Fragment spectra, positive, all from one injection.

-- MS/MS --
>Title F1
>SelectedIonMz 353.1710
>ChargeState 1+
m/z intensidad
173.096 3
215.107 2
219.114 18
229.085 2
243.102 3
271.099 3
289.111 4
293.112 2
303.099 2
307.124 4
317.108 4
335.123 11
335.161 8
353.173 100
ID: Formula: undetermined. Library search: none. It comes off at 3.1 min.

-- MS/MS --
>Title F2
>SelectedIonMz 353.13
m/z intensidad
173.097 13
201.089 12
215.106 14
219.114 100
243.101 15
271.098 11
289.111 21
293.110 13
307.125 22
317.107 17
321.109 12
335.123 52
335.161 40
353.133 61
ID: Likely calcium adduct ion: CaC16H26N2O2Cl+. It comes off at 3.1 min.

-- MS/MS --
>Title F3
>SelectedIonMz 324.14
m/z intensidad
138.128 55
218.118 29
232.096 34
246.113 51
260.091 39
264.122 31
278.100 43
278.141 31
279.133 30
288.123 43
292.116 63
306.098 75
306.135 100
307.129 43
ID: Formula: undetermined. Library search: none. It comes off at 3.1 min.

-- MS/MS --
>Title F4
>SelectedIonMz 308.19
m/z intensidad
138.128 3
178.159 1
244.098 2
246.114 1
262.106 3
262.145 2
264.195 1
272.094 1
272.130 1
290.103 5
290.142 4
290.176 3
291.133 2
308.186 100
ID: Low-mass fragments fit 138.128 C9H16N+. Formula: undetermined. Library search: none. It comes off at 3.1 min.

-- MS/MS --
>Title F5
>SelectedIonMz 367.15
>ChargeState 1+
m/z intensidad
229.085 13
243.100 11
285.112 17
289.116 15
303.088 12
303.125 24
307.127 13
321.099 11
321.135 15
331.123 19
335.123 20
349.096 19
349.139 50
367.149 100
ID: Formula: undetermined. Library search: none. It comes off at 3.1 min.

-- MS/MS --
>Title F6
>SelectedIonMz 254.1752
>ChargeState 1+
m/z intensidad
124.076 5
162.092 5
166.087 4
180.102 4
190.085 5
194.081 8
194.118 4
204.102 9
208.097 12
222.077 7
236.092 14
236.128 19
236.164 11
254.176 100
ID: Low-mass fragments fit 166.087 C9H12NO2+, 124.076 C7H10NO+. Formula: undetermined. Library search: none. It comes off at 3.2 min.

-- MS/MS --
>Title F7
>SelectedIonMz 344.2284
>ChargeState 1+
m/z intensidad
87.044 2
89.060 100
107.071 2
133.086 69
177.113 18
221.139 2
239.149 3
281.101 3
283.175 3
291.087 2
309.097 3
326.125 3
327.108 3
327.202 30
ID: Low-mass fragments fit 89.060 C4H9O2+. Commonly read as 89.060 (polyethylene glycol unit), though other structures fit. Formula: undetermined. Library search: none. It comes off at 3.2 min.

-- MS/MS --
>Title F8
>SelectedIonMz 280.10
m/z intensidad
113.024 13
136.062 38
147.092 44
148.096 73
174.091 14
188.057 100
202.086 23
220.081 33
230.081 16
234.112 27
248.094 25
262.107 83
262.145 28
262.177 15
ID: Low-mass fragments fit 136.062 C5H6N5+, 113.024 C5H5O3+. Commonly read as 136.062 (protonated adenine), though other structures fit. Formula: undetermined. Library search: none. It comes off at 3.2 min.

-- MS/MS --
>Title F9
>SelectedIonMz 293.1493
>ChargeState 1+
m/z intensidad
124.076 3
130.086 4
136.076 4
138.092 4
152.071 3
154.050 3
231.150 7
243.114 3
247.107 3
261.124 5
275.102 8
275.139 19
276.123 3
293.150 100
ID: Low-mass fragments fit 138.092 C8H12NO+, 136.076 C8H10NO+, 130.086 C6H12NO2+. Commonly read as 136.076 (tyrosine immonium), though other structures fit. Formula: undetermined. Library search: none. It comes off at 3.2 min.

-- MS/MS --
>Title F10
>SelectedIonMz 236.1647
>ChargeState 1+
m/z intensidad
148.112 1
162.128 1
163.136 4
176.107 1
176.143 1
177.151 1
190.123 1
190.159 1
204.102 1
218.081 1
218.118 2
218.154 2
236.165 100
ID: Low-mass fragments fit 162.128 C11H16N+, 148.112 C10H14N+. Formula: undetermined. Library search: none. It comes off at 3.2 min.

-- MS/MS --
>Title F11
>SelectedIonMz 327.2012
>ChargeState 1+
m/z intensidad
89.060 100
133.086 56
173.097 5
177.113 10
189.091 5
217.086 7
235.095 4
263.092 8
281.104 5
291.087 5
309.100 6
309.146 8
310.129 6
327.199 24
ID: Low-mass fragments fit 89.060 C4H9O2+. Commonly read as 89.060 (polyethylene glycol unit), though other structures fit. Formula: undetermined. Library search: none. It comes off at 3.2 min.

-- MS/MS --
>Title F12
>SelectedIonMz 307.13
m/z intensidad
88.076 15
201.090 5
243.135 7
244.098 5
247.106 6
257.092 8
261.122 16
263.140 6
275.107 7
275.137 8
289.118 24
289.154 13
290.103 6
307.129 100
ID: Low-mass fragments fit 88.076 C4H10NO+. Formula: undetermined. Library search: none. It comes off at 3.2 min.

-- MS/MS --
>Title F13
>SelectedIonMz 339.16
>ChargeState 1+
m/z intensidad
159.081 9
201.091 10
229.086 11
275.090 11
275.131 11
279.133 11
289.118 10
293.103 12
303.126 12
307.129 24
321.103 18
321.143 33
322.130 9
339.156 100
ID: Likely calcium adduct ion: CaC18H28O2Na+. It comes off at 3.3 min.

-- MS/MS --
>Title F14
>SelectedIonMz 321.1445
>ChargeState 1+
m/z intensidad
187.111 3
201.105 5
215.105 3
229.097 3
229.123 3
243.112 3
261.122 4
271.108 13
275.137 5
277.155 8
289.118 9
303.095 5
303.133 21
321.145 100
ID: Formula: undetermined. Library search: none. It comes off at 3.3 min.

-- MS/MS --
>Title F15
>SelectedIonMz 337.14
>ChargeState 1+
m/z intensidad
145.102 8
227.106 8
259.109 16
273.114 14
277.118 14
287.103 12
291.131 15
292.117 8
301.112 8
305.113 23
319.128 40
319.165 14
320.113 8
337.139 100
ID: Formula: undetermined. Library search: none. It comes off at 3.3 min.

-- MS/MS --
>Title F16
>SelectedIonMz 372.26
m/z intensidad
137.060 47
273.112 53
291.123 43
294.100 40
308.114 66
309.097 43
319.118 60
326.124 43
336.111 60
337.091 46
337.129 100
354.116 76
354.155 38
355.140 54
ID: Low-mass fragments fit 137.060 C8H9O2+. Formula: undetermined. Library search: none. It comes off at 3.3 min.

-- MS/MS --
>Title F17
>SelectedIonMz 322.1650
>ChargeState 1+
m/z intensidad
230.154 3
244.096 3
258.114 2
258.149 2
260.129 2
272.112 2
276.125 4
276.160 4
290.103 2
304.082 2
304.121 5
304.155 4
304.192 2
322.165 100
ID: Formula: undetermined. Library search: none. It comes off at 3.3 min.

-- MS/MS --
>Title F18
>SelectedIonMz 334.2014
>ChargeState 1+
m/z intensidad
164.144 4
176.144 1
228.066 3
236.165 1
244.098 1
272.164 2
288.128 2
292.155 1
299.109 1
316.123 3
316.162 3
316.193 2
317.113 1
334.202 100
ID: Low-mass fragments fit 164.144 C11H18N+. Formula: undetermined. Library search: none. It comes off at 3.3 min.

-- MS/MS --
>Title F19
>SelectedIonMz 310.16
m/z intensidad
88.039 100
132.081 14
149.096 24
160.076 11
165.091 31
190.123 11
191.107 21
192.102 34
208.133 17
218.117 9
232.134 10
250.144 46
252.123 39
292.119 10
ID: Likely calcium adduct ion: CaC11H30N2O3S+. It comes off at 3.3 min.

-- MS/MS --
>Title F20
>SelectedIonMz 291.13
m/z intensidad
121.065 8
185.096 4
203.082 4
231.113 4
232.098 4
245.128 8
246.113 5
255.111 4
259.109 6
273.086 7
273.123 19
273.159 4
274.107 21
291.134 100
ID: Low-mass fragments fit 121.065 C8H9O+. Formula: undetermined. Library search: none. It comes off at 3.3 min.

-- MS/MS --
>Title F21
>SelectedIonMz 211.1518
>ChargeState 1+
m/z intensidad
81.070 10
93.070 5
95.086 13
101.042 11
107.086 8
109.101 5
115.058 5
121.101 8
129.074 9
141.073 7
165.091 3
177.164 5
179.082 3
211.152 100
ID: Low-mass fragments fit 121.101 C9H13+, 95.086 C7H11+, 81.070 C6H9+. Formula: undetermined. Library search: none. It comes off at 3.4 min.

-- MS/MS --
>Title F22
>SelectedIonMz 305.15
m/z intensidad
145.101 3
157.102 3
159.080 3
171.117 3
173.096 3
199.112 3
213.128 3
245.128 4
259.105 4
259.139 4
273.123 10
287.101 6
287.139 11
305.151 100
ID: Low-mass fragments fit 159.080 C11H11O+. Formula: undetermined. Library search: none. It comes off at 3.4 min.

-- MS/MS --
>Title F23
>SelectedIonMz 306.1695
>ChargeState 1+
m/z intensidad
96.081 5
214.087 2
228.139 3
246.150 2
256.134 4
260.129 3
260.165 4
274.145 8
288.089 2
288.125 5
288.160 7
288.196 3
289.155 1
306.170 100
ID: Low-mass fragments fit 96.081 C6H10N+. Formula: undetermined. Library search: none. It comes off at 3.4 min.

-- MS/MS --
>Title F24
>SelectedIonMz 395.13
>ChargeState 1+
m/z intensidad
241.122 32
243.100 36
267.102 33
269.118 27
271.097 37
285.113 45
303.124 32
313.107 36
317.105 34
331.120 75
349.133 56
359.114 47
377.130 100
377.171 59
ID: Formula: undetermined. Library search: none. It comes off at 3.4 min.

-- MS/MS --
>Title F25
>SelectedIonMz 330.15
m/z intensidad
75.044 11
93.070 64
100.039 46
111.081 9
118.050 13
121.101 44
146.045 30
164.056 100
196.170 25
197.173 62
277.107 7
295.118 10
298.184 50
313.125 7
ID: Low-mass fragments fit 121.101 C9H13+, 100.039 C4H6NO2+, 93.070 C7H9+. Formula: undetermined. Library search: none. It comes off at 3.4 min.

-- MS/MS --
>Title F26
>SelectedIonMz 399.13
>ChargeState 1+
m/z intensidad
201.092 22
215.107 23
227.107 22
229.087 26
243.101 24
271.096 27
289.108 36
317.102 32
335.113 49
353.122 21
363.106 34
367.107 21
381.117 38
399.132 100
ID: Likely calcium adduct ion: CaC15H28O8Na+. It comes off at 3.4 min.

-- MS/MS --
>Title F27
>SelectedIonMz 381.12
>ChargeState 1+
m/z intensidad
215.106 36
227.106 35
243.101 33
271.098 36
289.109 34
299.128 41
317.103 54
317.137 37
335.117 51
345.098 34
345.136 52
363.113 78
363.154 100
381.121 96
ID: Formula: undetermined. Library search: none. It comes off at 3.4 min.

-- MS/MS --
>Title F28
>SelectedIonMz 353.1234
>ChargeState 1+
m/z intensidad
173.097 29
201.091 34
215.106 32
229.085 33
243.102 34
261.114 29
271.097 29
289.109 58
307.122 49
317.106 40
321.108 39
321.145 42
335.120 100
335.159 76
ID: Formula: undetermined. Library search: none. It comes off at 3.5 min.

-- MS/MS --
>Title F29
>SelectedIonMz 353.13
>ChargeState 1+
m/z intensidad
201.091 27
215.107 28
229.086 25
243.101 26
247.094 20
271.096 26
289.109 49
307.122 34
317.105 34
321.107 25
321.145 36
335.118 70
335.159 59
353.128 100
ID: Likely calcium adduct ion: CaC16H26N2O2Cl+. It comes off at 3.5 min.

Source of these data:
Source given for the study: environmental samples
MS platform: Q Exactive
Study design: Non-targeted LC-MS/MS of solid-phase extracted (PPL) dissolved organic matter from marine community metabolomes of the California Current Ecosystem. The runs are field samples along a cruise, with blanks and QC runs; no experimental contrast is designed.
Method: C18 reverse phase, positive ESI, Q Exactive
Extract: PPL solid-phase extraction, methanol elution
Material: seawater dissolved organic matter
Latitude and longitude as deposited: 34.85 N, 121.48 W
Project: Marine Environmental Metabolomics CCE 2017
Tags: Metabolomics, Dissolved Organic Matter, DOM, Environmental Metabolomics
